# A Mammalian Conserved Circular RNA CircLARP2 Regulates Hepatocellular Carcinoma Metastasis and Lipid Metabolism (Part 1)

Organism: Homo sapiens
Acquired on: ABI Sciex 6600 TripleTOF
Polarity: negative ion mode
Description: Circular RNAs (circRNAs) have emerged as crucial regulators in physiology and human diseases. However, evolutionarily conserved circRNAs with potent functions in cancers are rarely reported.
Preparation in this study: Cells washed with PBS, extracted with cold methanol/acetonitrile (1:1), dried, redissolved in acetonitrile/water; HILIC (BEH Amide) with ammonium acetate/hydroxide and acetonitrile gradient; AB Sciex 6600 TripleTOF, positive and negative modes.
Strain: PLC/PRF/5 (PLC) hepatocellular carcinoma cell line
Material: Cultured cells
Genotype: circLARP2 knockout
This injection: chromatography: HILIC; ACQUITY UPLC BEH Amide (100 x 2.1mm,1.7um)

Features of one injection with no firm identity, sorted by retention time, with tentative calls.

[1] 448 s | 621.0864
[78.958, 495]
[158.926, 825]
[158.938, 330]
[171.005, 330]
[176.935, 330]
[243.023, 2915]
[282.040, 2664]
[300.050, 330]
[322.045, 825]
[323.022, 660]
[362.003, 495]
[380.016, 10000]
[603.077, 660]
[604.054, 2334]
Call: Ion formula probably C17H27N4O17P2-. (p = 0.66).
Assigned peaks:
- 78.958 = O3P-
- 603.077 = C17H25N4O16P2- (H2O lost)
- 604.054 = C17H24N3O17P2- (NH3 lost)

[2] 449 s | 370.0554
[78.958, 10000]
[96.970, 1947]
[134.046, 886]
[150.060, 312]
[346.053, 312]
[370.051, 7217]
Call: Candidate ion formulas, none certain: C11H17NO11P- (score 0.13, explains 85%). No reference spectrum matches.

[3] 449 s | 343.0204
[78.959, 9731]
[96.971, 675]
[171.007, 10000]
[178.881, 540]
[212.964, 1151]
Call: Ion formula probably C6H17O12P2-. (p = 0.86).
Assigned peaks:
- 78.959 = O3P-
- 96.971 = H2O4P-
- 171.007 = C3H8O6P- (C3H9O6P lost)

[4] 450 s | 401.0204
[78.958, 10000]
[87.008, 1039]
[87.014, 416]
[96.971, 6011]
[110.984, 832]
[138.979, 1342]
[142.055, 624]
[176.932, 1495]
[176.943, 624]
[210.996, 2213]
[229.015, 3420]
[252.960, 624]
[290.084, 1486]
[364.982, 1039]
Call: Reads as inorganic or metal-containing ion. (p = 0.80)

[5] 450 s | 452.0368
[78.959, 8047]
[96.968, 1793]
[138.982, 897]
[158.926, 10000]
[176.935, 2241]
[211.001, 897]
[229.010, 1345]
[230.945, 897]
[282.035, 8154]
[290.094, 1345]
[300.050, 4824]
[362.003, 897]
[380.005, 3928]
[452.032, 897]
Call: Reads as inorganic or metal-containing ion. A better scan would help confirm this. (p = 0.77)

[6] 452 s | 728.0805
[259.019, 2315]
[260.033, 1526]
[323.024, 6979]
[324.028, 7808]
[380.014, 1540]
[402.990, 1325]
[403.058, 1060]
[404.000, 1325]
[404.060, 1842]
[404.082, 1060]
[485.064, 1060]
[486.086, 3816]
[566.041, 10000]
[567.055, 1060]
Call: Candidate ion formulas, none certain: C24H26NO25- (score 0.11, explains 100%). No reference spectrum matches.

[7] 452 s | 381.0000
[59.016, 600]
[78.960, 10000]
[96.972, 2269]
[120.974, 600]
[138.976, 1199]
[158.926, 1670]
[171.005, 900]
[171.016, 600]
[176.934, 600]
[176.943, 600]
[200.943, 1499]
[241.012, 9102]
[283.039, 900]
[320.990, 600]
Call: C8H15O13P2-; most likely C8H16O13P2 as [M-H]-. No structure assigned. (p = 0.87).
Assigned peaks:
- 78.960 = O3P-
- 171.005 = C3H8O6P-
- 171.016 = C3H7O8-
- 200.943 = C2H2O9P- (C6H13O4P lost)
- 241.012 = C6H10O8P- (C2H5O5P lost)

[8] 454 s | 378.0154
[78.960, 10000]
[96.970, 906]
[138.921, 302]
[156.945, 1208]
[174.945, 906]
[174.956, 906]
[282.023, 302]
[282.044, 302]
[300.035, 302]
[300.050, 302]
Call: Reads as inorganic or metal-containing ion. (p = 0.65)

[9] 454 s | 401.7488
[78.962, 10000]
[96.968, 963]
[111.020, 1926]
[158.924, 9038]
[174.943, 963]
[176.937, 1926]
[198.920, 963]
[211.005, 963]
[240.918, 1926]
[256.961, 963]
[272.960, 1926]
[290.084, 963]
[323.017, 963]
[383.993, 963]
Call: Reads as inorganic or metal-containing ion. (p = 0.65)

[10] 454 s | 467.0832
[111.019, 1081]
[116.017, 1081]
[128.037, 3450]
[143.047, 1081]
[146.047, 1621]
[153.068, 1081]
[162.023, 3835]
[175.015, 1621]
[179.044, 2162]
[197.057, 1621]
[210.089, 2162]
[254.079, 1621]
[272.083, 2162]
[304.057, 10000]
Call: Fragments with one fitting formula: 111.019 C4H3N2O2-. Candidate ion formulas, none certain: C14H20N4O12P- (score 0.14, explains 96%). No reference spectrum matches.

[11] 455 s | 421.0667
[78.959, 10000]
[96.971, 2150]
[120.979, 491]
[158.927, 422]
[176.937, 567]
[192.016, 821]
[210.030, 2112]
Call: Reads as inorganic or metal-containing ion. (p = 0.80)

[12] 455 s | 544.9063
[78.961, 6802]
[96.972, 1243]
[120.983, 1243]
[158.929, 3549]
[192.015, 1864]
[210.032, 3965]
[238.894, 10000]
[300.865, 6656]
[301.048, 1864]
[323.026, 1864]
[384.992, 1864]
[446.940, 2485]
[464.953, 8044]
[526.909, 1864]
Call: Reads as inorganic or metal-containing ion. (p = 0.65)

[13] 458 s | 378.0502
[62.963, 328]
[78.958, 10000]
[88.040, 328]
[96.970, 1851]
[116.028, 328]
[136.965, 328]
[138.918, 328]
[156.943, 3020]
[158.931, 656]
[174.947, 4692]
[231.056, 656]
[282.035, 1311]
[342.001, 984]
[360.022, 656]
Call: Reads as inorganic or metal-containing ion. (p = 0.65)

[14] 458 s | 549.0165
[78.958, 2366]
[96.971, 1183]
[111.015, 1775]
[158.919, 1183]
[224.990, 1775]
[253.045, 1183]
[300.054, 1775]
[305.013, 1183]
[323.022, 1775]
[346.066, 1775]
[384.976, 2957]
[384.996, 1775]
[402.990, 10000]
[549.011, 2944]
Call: Ion formula probably C14H19N2O17P2-. (p = 0.61).
Structure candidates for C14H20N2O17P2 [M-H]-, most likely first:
- O=C(O)C1OC(OP(=O)(O)OP(=O)(O)OCC2OC(n3ccc(=O)[nH]c3=O)C(O)C2O)C(O)C1O (in silico) (11%)
- not listed (89%)
Assigned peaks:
- 78.958 = O3P-
- 96.971 = H2O4P-
- 549.011 = C14H19N2O17P2- (precursor)

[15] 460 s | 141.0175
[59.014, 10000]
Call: Ion formula probably C4H4F3O2-. (p = 0.54).
Structure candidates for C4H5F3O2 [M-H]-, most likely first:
- CCOC(=O)C(F)(F)F (15%)
- not listed (85%)
Assigned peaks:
- 59.014 = C2H3O2- (C2HF3 lost)

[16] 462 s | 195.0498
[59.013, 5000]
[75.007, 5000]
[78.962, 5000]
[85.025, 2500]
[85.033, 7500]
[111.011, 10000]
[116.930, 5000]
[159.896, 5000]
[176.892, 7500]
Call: Ion formula probably C6H11O7-. Some main peaks are unassigned, so the spectrum may be mixed.

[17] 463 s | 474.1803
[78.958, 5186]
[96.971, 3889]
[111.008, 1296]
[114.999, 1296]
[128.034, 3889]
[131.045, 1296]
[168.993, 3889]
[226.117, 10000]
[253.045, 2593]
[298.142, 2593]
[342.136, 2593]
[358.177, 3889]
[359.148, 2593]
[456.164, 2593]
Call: Mass differences fit C5H8O4 to 342.136. No formula scored well. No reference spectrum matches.

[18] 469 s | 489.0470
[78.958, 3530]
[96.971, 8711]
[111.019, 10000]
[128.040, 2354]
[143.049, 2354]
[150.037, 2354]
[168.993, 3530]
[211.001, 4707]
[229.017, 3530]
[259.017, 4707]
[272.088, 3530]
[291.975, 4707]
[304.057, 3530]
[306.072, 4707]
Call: Fragments with one fitting formula: 111.019 C4H3N2O2-. Candidate ion formulas, none certain: C12H19N4O13P2- (score 0.17, explains 100%). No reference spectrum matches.

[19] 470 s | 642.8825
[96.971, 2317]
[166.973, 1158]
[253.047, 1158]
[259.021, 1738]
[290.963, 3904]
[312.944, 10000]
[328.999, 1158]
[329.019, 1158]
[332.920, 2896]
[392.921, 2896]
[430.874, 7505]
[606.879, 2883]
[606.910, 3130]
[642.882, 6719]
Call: Reads as inorganic or metal-containing ion. (p = 0.65)

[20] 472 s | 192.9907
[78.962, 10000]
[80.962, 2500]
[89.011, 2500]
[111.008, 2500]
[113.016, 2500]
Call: Ion formula C5H6O6P-; adduct and structure open. This ion alone may not settle the call. Some main peaks are unassigned, so the spectrum may be mixed.

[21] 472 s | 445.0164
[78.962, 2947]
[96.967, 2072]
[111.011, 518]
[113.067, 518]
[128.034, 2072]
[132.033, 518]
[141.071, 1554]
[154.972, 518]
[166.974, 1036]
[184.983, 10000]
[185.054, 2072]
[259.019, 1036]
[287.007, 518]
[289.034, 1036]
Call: Reads as inorganic or metal-containing ion. (p = 0.80)

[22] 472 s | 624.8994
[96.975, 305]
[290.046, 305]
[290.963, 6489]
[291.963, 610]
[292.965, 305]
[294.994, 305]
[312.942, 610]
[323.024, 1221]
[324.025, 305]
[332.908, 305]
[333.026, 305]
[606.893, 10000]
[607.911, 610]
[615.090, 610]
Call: Reads as inorganic or metal-containing ion. (p = 0.65)

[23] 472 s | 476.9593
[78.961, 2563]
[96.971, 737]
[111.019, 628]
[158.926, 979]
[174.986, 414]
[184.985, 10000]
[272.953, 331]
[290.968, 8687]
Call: Reads as inorganic or metal-containing ion. (p = 0.80)

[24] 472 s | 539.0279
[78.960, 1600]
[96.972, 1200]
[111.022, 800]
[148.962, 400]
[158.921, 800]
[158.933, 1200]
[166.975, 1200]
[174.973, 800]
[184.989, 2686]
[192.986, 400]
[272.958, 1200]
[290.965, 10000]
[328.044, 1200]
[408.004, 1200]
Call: Reads as inorganic or metal-containing ion. (p = 0.65)

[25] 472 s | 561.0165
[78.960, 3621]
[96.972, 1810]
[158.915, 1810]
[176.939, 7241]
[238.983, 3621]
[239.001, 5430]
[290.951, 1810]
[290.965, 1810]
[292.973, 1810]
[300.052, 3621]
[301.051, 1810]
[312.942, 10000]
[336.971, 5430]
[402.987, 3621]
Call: Reads as inorganic or metal-containing ion. (p = 0.65)

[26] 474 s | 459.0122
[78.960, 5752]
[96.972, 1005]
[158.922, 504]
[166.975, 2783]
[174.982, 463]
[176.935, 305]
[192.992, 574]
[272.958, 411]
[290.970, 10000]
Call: Reads as inorganic or metal-containing ion. (p = 0.65)

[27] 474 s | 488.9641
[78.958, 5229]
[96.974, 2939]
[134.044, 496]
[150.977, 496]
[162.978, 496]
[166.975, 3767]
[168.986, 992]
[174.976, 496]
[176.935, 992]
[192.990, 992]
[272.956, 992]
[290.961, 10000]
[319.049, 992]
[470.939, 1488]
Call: Reads as inorganic or metal-containing ion. (p = 0.65)

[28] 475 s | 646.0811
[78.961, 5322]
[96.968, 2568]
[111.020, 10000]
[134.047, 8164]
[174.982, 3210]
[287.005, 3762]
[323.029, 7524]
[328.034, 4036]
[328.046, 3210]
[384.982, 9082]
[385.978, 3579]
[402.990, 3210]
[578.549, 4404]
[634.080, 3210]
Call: Ion formula probably C18H26N5O17P2-. (p = 0.61).
Structure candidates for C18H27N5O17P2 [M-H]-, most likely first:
- [N-]=[N+]=NCC(=O)CC1C(OP(=O)(O)OP(=O)(O)OCC2OC(n3ccc(=O)[nH]c3=O)C(O)C2O)OC(CO)C(O)C1O (18%)
- not listed (82%)
Assigned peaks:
- 96.968 = H2O4P-

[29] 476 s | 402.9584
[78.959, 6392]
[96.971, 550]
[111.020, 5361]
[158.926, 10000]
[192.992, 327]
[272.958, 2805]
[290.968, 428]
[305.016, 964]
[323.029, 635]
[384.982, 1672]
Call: Reads as inorganic or metal-containing ion. (p = 0.65)
